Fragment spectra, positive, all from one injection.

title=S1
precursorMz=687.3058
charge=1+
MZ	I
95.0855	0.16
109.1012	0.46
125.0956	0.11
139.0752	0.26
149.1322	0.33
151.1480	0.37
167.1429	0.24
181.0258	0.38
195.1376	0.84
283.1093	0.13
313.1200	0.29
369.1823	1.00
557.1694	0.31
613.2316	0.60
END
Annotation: By mass alone: 151.1480 C11H19+, 149.1322 C11H17+, 109.1012 C8H13+, 95.0855 C7H11+. Tentative formulas, best first: C40H48O8P+ (score 0.21, explains 100%). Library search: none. RT 12.7 min.

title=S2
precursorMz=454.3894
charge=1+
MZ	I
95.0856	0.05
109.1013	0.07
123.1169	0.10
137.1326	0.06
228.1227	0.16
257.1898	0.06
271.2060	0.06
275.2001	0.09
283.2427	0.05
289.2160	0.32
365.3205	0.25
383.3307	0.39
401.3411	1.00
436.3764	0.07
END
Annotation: Ion formula probably C27H52NO4+. (p = 0.63). RT 13.1 min.
Fragment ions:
  95.0856 C7H11+
  109.1013 C8H13+
  123.1169 C9H15+
  137.1326 C10H17+
  228.1227 C11H18NO4+
  365.3205 C27H41+ loss of H11NO4
  383.3307 C27H43O+ loss of H9NO3
  401.3411 C27H45O2+ loss of 2 H2O + NH3
  436.3764 C27H50NO3+ loss of H2O

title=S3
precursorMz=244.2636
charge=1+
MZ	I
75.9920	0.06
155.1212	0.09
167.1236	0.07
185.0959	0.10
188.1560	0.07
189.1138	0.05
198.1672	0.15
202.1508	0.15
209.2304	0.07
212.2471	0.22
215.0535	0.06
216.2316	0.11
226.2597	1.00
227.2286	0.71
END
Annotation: Ion formula probably C15H34NO+. Some main peaks are unassigned, so the spectrum may be mixed. RT 13.2 min.

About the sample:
Source: Homo sapiens
Acquired on: LTQ Orbitrap Velos
Preparation in this study: MPLEx chloroform/methanol extraction; lipid (organic) phase analysed by LC-MS/MS on LTQ Orbitrap Velos, positive mode, HSS T3 column.
Extract: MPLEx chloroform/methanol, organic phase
Treatment: mock infection
Method: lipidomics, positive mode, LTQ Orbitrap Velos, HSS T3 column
Time: 36 h
Material: primary human airway epithelial cells
Data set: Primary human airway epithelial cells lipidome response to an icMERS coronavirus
